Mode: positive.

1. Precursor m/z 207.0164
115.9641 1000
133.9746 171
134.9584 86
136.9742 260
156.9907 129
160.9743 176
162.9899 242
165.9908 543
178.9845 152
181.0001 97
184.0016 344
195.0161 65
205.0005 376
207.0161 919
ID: Likely inorganic or metal-containing ion. This scan alone may not settle the call. Collision energy 15.

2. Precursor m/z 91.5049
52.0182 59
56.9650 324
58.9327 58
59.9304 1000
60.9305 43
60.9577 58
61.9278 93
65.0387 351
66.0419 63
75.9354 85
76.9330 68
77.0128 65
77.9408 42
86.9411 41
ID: No confident formula. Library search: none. Collision energy 40.

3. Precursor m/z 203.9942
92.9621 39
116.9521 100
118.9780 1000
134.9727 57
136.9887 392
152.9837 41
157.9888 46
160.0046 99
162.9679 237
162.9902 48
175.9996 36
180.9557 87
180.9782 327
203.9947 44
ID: Likely inorganic or metal-containing ion. Collision energy 20.

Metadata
Organism listed for the study: Homo sapiens
Study: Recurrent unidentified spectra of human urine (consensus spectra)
